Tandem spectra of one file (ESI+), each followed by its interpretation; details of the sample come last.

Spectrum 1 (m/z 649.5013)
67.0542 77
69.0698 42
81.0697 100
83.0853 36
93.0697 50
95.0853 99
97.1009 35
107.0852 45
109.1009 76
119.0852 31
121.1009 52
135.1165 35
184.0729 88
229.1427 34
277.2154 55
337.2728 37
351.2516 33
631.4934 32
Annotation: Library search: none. No confident formula. Low-mass fragments fit 135.1165 C10H15+, 119.0852 C9H11+, 109.1009 C8H13+, 107.0852 C8H11+, 97.1009 C7H13+, 95.0853 C7H11+, 93.0697 C7H9+, 83.0853 C6H11+, 81.0697 C6H9+, 69.0698 C5H9+, 67.0542 C5H7+. Eluted at 8.7 min.

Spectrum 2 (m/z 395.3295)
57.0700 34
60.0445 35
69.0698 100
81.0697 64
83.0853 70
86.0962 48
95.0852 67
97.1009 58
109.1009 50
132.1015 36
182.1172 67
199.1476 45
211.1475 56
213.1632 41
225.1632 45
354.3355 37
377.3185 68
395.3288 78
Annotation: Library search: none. No confident formula. Mass differences fit H2O to 377.3185. Low-mass fragments fit 132.1015 C6H14NO2+, 109.1009 C8H13+, 97.1009 C7H13+, 95.0852 C7H11+, 86.0962 C5H12N+, 83.0853 C6H11+, 81.0697 C6H9+, 69.0698 C5H9+, 60.0445 C2H6NO+, 57.0700 C4H9+. Commonly read as 86.0962 (leucine or isoleucine immonium), though other structures fit. Eluted at 8.7 min.

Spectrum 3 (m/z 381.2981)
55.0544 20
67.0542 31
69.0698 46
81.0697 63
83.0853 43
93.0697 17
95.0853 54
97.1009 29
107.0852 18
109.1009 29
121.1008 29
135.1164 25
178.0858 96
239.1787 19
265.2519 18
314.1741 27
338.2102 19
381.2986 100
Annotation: Ion formula probably C23H41O4+. Confidence 0.74. Eluted at 8.7 min.
Peak formulas, by exact mass: 55.0544 C4H7+ | 67.0542 C5H7+ | 69.0698 C5H9+ | 81.0697 C6H9+ | 83.0853 C6H11+ | 93.0697 C7H9+ | 95.0853 C7H11+ | 97.1009 C7H13+ | 107.0852 C8H11+ | 109.1009 C8H13+ | 135.1164 C10H15+ | 265.2519 C18H33O+ | 381.2986 precursor

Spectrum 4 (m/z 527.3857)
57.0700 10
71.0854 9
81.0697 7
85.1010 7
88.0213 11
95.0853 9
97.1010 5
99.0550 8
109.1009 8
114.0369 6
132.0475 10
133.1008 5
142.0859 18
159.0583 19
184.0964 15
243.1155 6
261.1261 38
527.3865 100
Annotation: Ion formula probably C29H55N2O4S+. Confidence 0.59. Eluted at 8.8 min.
Peak formulas, by exact mass: 57.0700 C4H9+ | 71.0854 C5H11+ | 81.0697 C6H9+ | 85.1010 C6H13+ | 88.0213 C3H6NS+ | 95.0853 C7H11+ | 97.1010 C7H13+ | 99.0550 C4H7N2O+ | 109.1009 C8H13+ | 114.0369 C5H8NS+ | 132.0475 C5H10NOS+ | 133.1008 C10H13+ | 142.0859 C7H12NO2+ | 159.0583 C6H11N2OS+ | 184.0964 C9H14NO3+ | 527.3865 precursor

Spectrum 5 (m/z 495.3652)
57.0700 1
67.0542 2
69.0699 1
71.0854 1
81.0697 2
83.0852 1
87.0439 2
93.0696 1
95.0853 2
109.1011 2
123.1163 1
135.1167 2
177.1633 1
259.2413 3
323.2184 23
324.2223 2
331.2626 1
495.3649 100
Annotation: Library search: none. No confident formula. Low-mass fragments fit 135.1167 C10H15+, 109.1011 C8H13+, 95.0853 C7H11+, 87.0439 C4H7O2+, 81.0697 C6H9+, 69.0699 C5H9+, 67.0542 C5H7+, 57.0700 C4H9+. Eluted at 8.8 min.

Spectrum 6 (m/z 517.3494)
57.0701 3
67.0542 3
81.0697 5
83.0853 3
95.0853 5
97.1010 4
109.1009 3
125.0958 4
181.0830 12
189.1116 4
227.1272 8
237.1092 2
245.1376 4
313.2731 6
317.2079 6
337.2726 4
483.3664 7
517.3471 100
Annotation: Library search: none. No confident formula. Low-mass fragments fit 125.0958 C8H13O+, 109.1009 C8H13+, 97.1010 C7H13+, 95.0853 C7H11+, 83.0853 C6H11+, 81.0697 C6H9+, 67.0542 C5H7+, 57.0701 C4H9+. Eluted at 8.6 min.

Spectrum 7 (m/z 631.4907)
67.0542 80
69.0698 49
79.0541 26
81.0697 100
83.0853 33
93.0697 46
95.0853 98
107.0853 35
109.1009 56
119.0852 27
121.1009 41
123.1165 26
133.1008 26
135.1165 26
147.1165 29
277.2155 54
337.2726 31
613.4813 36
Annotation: Ion formula probably C39H67O6+. Confidence 0.81. Eluted at 8.6 min.
Peak formulas, by exact mass: 67.0542 C5H7+ | 69.0698 C5H9+ | 79.0541 C6H7+ | 81.0697 C6H9+ | 83.0853 C6H11+ | 93.0697 C7H9+ | 95.0853 C7H11+ | 107.0853 C8H11+ | 109.1009 C8H13+ | 119.0852 C9H11+ | 123.1165 C9H15+ | 133.1008 C10H13+ | 135.1165 C10H15+ | 147.1165 C11H15+ | 277.2155 C18H29O2+ | 337.2726 C21H37O3+ | 613.4813 C39H65O5+ loss of H2O

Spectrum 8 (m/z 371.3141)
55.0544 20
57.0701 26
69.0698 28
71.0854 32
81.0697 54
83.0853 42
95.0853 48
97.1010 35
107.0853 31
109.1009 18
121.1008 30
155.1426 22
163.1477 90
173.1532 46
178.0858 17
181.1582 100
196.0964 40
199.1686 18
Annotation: Ion C22H43O4+, likely [M+H]+ of C22H42O4; structure open. Likely class: Fatty Acyls. Confidence 0.99. Eluted at 8.6 min.
Structure candidates for C22H42O4 [M+H]+, most likely first: 12-decanoyloxydodecanoic acid, CCCCCCCCCC(=O)OCCCCCCCCCCCC(=O)O, p=0.11 | something else, p=0.89
Peak formulas, by exact mass: 55.0544 C4H7+ | 57.0701 C4H9+ | 69.0698 C5H9+ | 71.0854 C5H11+ | 81.0697 C6H9+ | 83.0853 C6H11+ | 95.0853 C7H11+ | 97.1010 C7H13+ | 107.0853 C8H11+ | 109.1009 C8H13+ | 155.1426 C10H19O+ | 163.1477 C12H19+ | 173.1532 C10H21O2+ | 181.1582 C12H21O+ | 199.1686 C12H23O2+

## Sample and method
Organism: Alternaria
Acquired on: Q Exactive
Time: 3 weeks
Material: fungal culture extract
Extract: ethyl acetate
Method: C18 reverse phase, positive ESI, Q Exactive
Project: Chemical and Genetic Fungal Diversity
Tags: LCMS, ALTERNARIA
MassIVE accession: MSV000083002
